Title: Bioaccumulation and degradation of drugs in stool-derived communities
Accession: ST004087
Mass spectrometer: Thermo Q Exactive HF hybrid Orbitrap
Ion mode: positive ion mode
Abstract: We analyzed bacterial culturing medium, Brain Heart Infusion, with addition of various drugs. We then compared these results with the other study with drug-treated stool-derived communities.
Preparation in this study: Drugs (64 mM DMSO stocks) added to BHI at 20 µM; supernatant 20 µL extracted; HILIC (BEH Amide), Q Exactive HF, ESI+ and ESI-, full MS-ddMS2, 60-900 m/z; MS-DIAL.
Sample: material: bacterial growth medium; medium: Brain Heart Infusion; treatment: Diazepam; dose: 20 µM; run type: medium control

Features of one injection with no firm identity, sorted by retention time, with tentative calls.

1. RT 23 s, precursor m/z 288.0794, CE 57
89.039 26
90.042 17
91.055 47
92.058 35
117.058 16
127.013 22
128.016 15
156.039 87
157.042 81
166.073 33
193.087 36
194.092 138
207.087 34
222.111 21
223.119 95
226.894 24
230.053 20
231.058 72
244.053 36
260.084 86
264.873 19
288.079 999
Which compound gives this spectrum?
Mass differences fit CO to 260.084. Low-mass fragments fit 89.039 C7H5+. Formula: undetermined. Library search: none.

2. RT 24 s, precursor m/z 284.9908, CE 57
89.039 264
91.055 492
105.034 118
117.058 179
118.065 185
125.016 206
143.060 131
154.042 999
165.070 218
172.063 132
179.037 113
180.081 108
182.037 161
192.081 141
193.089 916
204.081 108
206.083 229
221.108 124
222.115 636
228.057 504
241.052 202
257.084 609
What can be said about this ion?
Formula: undetermined. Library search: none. The spectrum may be mixed.

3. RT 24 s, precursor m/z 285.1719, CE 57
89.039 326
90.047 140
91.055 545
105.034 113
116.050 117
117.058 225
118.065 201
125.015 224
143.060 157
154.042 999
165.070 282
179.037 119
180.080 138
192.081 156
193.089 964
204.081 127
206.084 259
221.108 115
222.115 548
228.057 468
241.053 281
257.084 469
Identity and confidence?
Low-mass fragments fit 143.060 C9H7N2+, 118.065 C8H8N+, 116.050 C8H6N+, 91.055 C7H7+. Often a marker: 91.055 (benzyl or tropylium); isomers are possible. Formula candidates: C16H21N4O+ (64% of fragment height). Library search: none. The spectrum may be mixed.

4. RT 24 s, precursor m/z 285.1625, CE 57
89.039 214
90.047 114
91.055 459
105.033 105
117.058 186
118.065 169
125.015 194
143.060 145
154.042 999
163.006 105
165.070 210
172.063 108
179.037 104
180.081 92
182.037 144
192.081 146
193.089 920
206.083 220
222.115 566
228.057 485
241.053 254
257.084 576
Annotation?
Low-mass fragments fit 91.055 C7H7+, 89.039 C7H5+. Often a marker: 91.055 (benzyl or tropylium); isomers are possible. Formula: undetermined. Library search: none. The spectrum may be mixed.

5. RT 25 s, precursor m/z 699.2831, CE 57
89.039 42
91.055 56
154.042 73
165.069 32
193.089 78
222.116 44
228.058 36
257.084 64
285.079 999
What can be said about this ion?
Low-mass fragments fit 91.055 C7H7+. Formula: undetermined. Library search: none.
